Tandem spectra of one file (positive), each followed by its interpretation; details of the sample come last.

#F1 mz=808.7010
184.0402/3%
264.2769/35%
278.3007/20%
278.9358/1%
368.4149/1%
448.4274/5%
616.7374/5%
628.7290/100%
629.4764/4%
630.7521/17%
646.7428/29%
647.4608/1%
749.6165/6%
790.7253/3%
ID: The ion is C49H94NO7+. This scan alone may not settle the call. Some main peaks are unassigned, so the spectrum may be mixed. Retention time: 3850 s.

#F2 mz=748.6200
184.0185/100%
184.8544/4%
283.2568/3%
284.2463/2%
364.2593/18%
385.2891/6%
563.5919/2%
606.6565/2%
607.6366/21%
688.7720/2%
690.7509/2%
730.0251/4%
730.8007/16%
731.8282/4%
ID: The ion is C42H87NO7P+. This scan alone may not settle the call. Some main peaks are unassigned, so the spectrum may be mixed. Retention time: 3853 s.

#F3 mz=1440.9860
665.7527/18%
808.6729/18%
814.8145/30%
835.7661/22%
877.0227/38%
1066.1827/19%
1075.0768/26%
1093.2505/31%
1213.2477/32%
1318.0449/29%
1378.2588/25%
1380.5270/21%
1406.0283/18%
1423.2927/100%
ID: Tentative composition C79H144NO17P2+. Some main peaks are unassigned, so the spectrum may be mixed. Retention time: 3858 s.

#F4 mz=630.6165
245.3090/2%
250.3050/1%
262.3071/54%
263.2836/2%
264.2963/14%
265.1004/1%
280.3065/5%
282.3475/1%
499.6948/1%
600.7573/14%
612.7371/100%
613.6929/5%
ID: Tentative composition C42H80NO2+. Another ion of the same compound would help confirm this. Some main peaks are unassigned, so the spectrum may be mixed. Retention time: 3860 s.

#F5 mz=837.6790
146.9814/14% C2H5NaO4P+
184.0729/6%
614.6219/3%
632.6320/2%
654.6138/100%
778.6060/37% C44H86NNaO6P+ (C3H9N lost)
837.6824/4% C47H95N2NaO6P+ precursor
ID: Likely the lipid SM 42:1;O2 (C47H95N2O6P, [M+Na]+). Retention time: 3860 s.

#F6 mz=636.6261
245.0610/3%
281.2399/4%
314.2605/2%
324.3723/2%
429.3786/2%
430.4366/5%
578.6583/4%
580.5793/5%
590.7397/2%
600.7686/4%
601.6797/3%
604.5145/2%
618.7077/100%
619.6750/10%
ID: Tentative composition C41H82NO3+. Retention time: 3861 s.

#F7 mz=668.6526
264.2683/44% C18H34N+
265.2522/16% C18H33O+
282.2788/66% C18H36NO+
300.2895/69% C18H38NO2+
311.2942/8% C20H39O2+
318.3000/29% C18H40NO3+
324.3620/9% C22H46N+
368.3883/20% C24H50NO+
510.5238/7% C33H68NO2+ (C9H18O2 lost)
524.5398/9% C34H70NO2+ (C8H16O2 lost)
538.5551/10% C35H72NO2+ (C7H14O2 lost)
552.5703/8% C36H74NO2+ (C6H12O2 lost)
632.6319/20% C42H82NO2+ (2 H2O lost)
650.6427/100% C42H84NO3+ (H2O lost)
ID: A weak lead: Cer 42:0;O3, C42H85NO4, [M+H]+. Retention time: 3862 s.

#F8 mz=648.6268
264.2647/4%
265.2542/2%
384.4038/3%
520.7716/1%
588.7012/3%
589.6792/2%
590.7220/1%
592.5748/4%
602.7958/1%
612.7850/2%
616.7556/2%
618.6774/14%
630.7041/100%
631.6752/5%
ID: The ion is C42H82NO3+. This scan alone may not settle the call. Some main peaks are unassigned, so the spectrum may be mixed. Retention time: 3865 s.

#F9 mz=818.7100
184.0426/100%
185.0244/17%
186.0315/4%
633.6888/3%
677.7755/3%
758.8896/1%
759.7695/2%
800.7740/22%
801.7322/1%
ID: Tentative composition C46H97N3O6P+. This scan alone may not settle the call. Retention time: 3879 s.

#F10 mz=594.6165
95.0855/3% C7H11+
239.2364/15% C16H31O+
267.2676/40% C18H35O+
270.2786/5% C17H36NO+
284.2945/3% C18H38NO+
295.2989/45% C20H39O+
298.3095/4% C19H40NO+
309.3251/3%
310.3091/15% C20H40NO+
311.3130/13%
323.3298/21% C22H43O+
327.3361/4%
576.6053/32% C39H78NO+ (H2O lost)
594.6136/100% C39H80NO2+ precursor
ID: Tentative composition C39H80NO2+. This scan alone may not settle the call. Retention time: 3879 s.

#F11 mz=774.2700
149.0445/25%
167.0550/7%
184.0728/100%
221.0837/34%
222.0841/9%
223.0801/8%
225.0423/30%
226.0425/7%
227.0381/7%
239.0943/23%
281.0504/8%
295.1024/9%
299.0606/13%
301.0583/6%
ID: Reads as siloxane background ion. Retention time: 3883 s.

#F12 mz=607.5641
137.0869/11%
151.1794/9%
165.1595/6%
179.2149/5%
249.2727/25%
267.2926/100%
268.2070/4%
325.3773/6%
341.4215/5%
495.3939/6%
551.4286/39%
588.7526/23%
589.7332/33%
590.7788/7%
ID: The ion is C39H75O4+. This scan alone may not settle the call. Retention time: 3885 s.

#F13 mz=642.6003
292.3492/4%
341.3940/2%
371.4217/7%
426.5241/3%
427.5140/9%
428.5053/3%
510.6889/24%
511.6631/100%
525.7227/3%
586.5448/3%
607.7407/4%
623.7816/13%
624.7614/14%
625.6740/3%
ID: Tentative composition C39H80NO5+. Some main peaks are unassigned, so the spectrum may be mixed. Retention time: 3885 s.

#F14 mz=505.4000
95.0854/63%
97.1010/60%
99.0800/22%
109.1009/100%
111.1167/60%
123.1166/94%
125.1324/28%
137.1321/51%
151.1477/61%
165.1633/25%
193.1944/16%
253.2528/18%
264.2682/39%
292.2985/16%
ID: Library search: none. Candidate ion formulas, none certain: C30H53N2O4+, score 0.20. Small ions: 165.1633 C12H21+, 151.1477 C11H19+, 137.1321 C10H17+, 125.1324 C9H17+, 123.1166 C9H15+, 111.1167 C8H15+, 109.1009 C8H13+, 97.1010 C7H13+, 95.0854 C7H11+. Retention time: 3885 s.

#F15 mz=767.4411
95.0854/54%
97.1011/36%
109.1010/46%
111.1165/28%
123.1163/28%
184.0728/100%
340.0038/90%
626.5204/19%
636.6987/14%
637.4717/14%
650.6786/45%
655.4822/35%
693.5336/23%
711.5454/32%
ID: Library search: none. No confident formula. Small ions: 123.1163 C9H15+, 111.1165 C8H15+, 109.1010 C8H13+, 97.1011 C7H13+, 95.0854 C7H11+. Retention time: 3887 s.

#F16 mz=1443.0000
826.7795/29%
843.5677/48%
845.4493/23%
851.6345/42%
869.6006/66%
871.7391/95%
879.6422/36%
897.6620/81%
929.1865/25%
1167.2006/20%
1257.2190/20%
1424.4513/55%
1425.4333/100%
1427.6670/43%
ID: Tentative composition C79H146NO17P2+. This scan alone may not settle the call. Some main peaks are unassigned, so the spectrum may be mixed. Retention time: 3890 s.

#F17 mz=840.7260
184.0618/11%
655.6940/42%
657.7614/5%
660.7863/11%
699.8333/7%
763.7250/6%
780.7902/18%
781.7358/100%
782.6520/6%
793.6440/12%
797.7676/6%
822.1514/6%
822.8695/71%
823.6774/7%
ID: Tentative composition C50H98NO8+. Some main peaks are unassigned, so the spectrum may be mixed. Retention time: 3892 s.

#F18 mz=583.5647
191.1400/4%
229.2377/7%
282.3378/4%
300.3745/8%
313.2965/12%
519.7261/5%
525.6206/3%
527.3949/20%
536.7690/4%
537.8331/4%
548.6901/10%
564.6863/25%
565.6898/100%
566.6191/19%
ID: Reads as inorganic or metal-containing ion. Retention time: 3893 s.

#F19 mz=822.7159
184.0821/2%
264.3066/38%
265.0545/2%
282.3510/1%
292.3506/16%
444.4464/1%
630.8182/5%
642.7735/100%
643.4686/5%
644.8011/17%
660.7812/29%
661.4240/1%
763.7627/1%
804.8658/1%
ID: The ion is C50H96NO7+. This scan alone may not settle the call. Some main peaks are unassigned, so the spectrum may be mixed. Retention time: 3894 s.

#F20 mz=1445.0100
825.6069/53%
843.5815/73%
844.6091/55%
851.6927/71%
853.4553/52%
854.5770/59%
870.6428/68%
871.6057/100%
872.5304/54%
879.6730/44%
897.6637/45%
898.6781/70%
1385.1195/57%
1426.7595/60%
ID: Tentative composition C79H146NO17P2+. The selected precursor is its M+2 isotope peak. Retention time: 3895 s.

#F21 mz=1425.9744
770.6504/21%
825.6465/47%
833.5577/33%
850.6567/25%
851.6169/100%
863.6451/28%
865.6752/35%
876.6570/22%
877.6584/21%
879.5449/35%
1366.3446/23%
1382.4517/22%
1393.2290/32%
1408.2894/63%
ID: Tentative composition C79H143O17P2+. Another ion of the same compound would help confirm this. Some main peaks are unassigned, so the spectrum may be mixed. Retention time: 3899 s.

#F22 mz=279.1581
95.0853/2%
109.1012/2%
121.1007/1%
149.0230/100% C8H5O3+ (C8H18O lost)
261.2206/2%
ID: [M+H]+ of C16H22O4; a weak lead is Dibutyl phthalate, CCCCOC(=O)c1ccccc1C(=O)OCCCC or something close to it. Likely class: Benzene and substituted derivatives. Retention time: 3905 s.
Ranked candidates for C16H22O4 [M+H]+: 0.52 Dibutyl phthalate, CCCCOC(=O)c1ccccc1C(=O)OCCCC; 0.07 Diisobutyl phthalate, CC(C)COC(=O)c1ccccc1C(=O)OCC(C)C; 0.05 MEHP, CCCCC(CC)COC(=O)c1ccccc1C(=O)O; 0.36 none of these

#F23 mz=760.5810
183.9995/100% C3H7NO6P+
281.0638/2%
313.3517/1%
364.3189/2%
392.3278/5% C21H47NO3P+
420.3437/2%
448.3973/11% C25H54NO5+
504.5081/2%
505.2001/2%
575.6124/2%
619.7131/3%
741.8839/6%
742.8300/15%
743.7244/5%
ID: Likely the lipid PC 34:1 (C42H82NO8P, [M+H]+). Retention time: 3908 s.

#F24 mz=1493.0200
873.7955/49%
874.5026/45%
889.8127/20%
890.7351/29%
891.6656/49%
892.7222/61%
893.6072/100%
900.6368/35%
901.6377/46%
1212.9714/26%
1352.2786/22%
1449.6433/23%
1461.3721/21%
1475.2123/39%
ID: Tentative composition C83H148NO17P2+. Some main peaks are unassigned, so the spectrum may be mixed. Retention time: 3909 s.

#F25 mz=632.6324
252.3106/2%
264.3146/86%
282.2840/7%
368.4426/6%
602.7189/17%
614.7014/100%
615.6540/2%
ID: Reads as inorganic or metal-containing ion. Retention time: 3912 s.

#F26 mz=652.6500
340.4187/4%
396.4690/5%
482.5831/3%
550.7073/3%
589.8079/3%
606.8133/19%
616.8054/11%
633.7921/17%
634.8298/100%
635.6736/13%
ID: Reads as inorganic or metal-containing ion. Retention time: 3913 s.

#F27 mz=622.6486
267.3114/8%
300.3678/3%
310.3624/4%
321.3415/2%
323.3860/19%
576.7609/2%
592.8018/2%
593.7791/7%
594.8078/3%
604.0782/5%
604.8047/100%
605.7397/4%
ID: Tentative composition C41H84NO2+. This scan alone may not settle the call. Retention time: 3914 s.

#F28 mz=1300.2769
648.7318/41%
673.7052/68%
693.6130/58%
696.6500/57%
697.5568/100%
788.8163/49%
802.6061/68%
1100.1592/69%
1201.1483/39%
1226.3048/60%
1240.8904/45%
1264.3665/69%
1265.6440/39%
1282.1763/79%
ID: Tentative composition C84H167N2O6+. Another ion of the same compound would help confirm this. Some main peaks are unassigned, so the spectrum may be mixed. Retention time: 3917 s.

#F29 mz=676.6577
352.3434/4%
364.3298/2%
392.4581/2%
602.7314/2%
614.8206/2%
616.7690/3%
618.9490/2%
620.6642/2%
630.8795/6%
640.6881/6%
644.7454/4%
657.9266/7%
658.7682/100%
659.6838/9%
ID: The ion is C44H86NO3+. This scan alone may not settle the call. Retention time: 3917 s.

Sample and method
Source: Homo sapiens
MS platform: LTQ Orbitrap Velos
Material: primary lung fibroblasts
Method: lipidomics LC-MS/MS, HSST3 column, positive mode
Treatment: mock infection (control)
Time: 48 h
Project: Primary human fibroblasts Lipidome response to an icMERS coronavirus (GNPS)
